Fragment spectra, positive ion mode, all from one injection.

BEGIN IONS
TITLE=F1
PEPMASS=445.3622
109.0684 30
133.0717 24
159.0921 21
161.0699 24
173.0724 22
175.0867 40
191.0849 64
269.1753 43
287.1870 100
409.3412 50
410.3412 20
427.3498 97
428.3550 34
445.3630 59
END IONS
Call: Precursor loses H2O to 427.3498, 2 H2O to 409.3412. By mass alone: 159.0921 C10H11N2+. Formula: undetermined. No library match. tR 329 s.

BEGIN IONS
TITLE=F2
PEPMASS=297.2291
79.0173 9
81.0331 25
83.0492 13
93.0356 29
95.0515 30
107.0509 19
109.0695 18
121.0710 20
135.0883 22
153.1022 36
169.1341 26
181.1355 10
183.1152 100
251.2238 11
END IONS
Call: Precursor loses CH2O2 to 251.2238. By mass alone: 153.1022 C8H13N2O+, 83.0492 C5H7O+, 81.0331 C5H5O+. Formula: undetermined. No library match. tR 324 s.

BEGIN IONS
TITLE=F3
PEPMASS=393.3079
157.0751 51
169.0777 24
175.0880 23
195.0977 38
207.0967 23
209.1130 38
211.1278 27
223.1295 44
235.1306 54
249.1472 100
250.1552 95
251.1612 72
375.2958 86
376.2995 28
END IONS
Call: Precursor loses H2O to 375.2958. Formula: undetermined. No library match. tR 388 s.

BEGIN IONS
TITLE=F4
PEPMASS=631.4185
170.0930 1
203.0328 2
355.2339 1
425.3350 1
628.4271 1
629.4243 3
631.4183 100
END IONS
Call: Best ion formula, uncertain: C35H60NaO8+. A better scan would help confirm this. tR 369 s.

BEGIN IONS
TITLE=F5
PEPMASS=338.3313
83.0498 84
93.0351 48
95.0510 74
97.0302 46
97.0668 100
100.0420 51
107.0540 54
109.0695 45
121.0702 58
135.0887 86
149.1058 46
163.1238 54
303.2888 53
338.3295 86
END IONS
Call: Formula: undetermined. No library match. tR 408 s.

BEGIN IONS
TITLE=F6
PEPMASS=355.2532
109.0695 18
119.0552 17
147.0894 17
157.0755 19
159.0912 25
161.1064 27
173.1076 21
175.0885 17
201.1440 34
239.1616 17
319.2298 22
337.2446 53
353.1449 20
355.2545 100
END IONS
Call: Formula: undetermined. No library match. tR 253 s.

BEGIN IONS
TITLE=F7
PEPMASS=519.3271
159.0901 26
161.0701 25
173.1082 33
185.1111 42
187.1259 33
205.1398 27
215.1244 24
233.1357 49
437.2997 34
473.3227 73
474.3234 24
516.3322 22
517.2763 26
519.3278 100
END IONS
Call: Formula: undetermined. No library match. tR 218 s.

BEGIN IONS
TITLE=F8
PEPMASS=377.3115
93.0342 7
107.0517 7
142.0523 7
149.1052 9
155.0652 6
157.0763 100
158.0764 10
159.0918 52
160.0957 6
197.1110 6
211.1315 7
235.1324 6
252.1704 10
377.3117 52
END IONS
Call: By mass alone: 159.0918 C10H11N2+, 157.0763 C10H9N2+. Formula: undetermined. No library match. tR 395 s.

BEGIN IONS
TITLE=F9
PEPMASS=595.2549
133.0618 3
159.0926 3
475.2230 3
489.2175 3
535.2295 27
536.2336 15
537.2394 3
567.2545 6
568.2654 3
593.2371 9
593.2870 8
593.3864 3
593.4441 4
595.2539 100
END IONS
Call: Best ion formula, uncertain: C31H40NaO10+. A better scan would help confirm this. tR 344 s.

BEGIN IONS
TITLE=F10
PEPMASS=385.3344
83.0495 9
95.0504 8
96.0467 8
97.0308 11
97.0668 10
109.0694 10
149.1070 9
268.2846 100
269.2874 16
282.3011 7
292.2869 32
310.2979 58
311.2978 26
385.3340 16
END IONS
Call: By mass alone: 149.1070 C9H13N2+, 83.0495 C5H7O+. Formula: undetermined. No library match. tR 329 s.

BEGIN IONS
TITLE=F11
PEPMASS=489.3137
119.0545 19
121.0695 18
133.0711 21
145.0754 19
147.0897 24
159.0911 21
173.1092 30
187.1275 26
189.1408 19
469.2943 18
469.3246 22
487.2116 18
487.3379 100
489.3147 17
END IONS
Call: Formula: undetermined. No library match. tR 225 s.

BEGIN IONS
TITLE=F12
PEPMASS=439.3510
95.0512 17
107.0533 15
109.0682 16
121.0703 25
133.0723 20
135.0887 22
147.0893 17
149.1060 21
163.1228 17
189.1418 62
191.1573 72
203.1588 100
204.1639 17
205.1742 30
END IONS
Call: By mass alone: 163.1228 C10H15N2+. Formula: undetermined. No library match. tR 358 s.

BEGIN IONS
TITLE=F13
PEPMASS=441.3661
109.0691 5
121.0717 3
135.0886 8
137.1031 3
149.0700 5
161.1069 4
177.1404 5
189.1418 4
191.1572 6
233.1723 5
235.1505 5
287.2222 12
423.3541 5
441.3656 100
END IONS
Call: Precursor loses H2O to 423.3541. By mass alone: 161.1069 C10H13N2+. Formula: undetermined. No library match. tR 393 s.

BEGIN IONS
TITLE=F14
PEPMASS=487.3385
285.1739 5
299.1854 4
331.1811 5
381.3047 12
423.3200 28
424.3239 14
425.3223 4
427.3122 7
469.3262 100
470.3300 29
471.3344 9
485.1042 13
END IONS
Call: Precursor loses H2O to 469.3262. Ranked ion formulas (unconfirmed): C25H47N2O7+, score 0.81. If right, neutral C25H46N2O7, [M+H]+. Under C25H47N2O7+: fragment formulas: 469.3262 C25H45N2O6+, 299.1854 C16H27O5+. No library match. tR 350 s.

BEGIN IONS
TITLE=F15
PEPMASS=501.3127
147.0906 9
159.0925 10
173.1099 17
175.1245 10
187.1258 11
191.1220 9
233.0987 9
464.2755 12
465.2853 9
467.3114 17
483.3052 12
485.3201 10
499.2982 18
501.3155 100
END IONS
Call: Formula: undetermined. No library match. tR 233 s.

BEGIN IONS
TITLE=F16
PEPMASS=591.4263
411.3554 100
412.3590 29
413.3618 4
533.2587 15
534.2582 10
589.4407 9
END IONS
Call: Best ion formula, uncertain: C35H59O7+. A better scan would help confirm this. Some main peaks are unassigned, so the spectrum may be mixed. tR 365 s.

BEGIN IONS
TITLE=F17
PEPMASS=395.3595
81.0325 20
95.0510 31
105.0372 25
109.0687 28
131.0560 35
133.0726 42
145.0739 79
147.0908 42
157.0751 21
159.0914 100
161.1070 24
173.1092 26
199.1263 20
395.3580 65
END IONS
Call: By mass alone: 161.1070 C10H13N2+, 159.0914 C10H11N2+. Formula: undetermined. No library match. tR 411 s.

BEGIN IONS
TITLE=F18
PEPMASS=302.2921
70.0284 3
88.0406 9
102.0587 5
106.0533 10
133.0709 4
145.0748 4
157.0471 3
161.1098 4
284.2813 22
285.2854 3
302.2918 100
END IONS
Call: Precursor loses H2O to 284.2813. By mass alone: 70.0284 C3H4NO+. Formula: undetermined. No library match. tR 282 s.

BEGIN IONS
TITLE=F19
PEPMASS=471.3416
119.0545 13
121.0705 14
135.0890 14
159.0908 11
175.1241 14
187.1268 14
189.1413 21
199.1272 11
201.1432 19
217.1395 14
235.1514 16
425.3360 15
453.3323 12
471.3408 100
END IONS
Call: Precursor loses CH2O2 to 425.3360. Formula: undetermined. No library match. tR 306 s.

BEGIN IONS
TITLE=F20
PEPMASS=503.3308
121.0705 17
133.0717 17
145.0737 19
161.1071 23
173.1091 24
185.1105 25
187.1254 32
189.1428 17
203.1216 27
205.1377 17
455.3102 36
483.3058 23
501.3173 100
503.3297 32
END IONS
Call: By mass alone: 161.1071 C10H13N2+. Formula: undetermined. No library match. tR 242 s.

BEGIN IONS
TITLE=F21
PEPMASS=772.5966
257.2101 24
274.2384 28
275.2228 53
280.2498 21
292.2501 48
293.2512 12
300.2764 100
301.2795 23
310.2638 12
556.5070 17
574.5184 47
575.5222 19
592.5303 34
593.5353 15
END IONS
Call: Precursor loses C6H12O6 to 592.5303. Formula: undetermined. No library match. tR 404 s.

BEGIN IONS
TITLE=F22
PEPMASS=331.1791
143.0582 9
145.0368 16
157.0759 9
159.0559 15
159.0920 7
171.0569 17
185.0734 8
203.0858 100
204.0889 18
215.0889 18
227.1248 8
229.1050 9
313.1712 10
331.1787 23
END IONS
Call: Ranked ion formulas (unconfirmed): C15H28N2O4P+, score 0.54. If right, neutral C15H27N2O4P, [M+H]+. Under C15H28N2O4P+: fragments: 159.0920 C10H11N2+, 159.0559 C9H7N2O+, 157.0759 C10H9N2+, 143.0582 C2H12N2O3P+. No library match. tR 241 s.

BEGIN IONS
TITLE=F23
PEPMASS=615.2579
539.2399 100 C32H36NaO6+
540.2415 40
541.2468 6
613.4093 17
END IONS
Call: Best ion formula, uncertain: C34H40NaO9+. tR 372 s.
Ranked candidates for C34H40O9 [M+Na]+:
  COc1cc(CC2CC#CC3CCCC34CCC(C4)Oc3cc(cc(O)c3O)C3CC(OC(=O)CO)CC2O3)ccc1O (in silico) (0.17)
  something else (0.83)

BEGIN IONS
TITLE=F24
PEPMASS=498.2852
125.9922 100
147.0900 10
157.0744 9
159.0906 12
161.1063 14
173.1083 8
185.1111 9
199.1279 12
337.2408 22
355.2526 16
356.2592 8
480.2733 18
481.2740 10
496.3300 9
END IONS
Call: Precursor loses H2O to 480.2733. Formula: undetermined. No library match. tR 223 s.

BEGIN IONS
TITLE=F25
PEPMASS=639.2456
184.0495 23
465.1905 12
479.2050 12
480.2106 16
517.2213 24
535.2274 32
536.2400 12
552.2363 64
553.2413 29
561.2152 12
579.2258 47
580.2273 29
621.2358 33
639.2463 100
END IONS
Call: Ion C35H35N4O8+, likely [M+H]+ of C35H34N4O8; structure open. tR 334 s.

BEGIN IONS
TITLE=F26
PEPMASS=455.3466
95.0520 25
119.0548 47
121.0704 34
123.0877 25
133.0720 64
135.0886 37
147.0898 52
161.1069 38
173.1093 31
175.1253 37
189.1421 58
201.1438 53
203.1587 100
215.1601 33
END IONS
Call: By mass alone: 161.1069 C10H13N2+. Formula: undetermined. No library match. tR 344 s.

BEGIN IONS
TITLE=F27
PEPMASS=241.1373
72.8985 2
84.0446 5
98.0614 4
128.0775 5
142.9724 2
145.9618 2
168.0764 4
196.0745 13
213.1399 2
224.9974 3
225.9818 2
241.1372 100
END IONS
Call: By mass alone: 84.0446 C4H6NO+. Formula: undetermined. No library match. tR 25 s.

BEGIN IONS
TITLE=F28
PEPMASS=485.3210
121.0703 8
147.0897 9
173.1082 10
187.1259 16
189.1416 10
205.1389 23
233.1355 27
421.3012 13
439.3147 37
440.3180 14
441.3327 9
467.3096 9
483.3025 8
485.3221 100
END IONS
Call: Precursor loses H2O to 467.3096, CH2O2 to 439.3147. Formula: undetermined. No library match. tR 273 s.

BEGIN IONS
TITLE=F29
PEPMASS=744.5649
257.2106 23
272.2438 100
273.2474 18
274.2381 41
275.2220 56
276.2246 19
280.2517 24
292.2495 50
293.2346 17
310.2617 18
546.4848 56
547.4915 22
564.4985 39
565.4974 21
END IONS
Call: Best ion formula, uncertain: C41H78NO10+. tR 384 s.

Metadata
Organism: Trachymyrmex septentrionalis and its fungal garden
Instrument: impact HD
Extract: dichloromethane:methanol 2:1
Material: fungus garden
Latitude and longitude as deposited: 39.69 N, 74.55 W
Project: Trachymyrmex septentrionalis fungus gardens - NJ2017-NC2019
